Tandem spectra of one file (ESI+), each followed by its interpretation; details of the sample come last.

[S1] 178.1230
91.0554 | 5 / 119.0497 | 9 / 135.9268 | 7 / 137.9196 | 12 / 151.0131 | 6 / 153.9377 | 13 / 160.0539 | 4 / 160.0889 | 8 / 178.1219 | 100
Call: Ion formula probably C11H16NO+. Eluted at 515 s.

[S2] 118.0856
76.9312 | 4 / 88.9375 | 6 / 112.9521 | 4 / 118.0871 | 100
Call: Ion formula probably C5H12NO2+. Eluted at 553 s.

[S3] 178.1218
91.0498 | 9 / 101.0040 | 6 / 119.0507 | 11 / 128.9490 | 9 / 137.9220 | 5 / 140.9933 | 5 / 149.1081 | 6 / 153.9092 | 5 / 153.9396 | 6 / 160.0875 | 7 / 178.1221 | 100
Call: Ion formula C11H16NO+; adduct and structure open. A better scan would help confirm this. Eluted at 483 s.

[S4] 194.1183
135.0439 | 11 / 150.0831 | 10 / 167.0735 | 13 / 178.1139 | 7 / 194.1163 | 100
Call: Ion formula probably C11H16NO2+. Eluted at 539 s.

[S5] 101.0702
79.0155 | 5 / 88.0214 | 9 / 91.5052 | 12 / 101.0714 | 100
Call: Ion formula probably C4H9N2O+. A better scan would help confirm this. Eluted at 505 s.

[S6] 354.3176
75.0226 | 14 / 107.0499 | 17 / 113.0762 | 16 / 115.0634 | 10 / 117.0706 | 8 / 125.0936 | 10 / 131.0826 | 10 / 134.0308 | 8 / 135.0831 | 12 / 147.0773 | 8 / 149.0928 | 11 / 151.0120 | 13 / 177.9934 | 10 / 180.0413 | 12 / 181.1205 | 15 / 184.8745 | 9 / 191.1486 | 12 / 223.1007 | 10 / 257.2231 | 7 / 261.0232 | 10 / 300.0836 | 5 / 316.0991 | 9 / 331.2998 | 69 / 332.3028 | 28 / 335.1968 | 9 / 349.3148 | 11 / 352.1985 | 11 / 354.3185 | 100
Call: Unassigned. Eluted at 542 s.

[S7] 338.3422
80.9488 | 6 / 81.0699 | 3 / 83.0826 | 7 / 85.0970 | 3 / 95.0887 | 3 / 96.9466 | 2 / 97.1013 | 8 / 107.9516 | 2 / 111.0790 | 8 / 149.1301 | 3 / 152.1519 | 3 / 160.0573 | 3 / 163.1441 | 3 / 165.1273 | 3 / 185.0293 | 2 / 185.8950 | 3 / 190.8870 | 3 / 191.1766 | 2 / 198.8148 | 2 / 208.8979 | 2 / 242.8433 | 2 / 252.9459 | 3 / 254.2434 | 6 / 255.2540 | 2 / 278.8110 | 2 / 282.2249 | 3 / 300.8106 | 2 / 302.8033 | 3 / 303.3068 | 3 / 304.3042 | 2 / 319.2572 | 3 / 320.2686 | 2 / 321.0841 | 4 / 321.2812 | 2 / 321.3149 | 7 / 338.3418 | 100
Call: Ion formula probably C22H44NO+. Eluted at 562 s.

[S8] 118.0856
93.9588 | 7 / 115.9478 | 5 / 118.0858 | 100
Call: Ion formula probably C5H12NO2+. A better scan would help confirm this. Eluted at 493 s.

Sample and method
Organism or sample type: Mus musculus
Mass spectrometer: Bruker impact HD (Q-TOF)
Study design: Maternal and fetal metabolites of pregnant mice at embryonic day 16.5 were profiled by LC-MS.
Sample metadata: time: embryonic day 16.5
Title: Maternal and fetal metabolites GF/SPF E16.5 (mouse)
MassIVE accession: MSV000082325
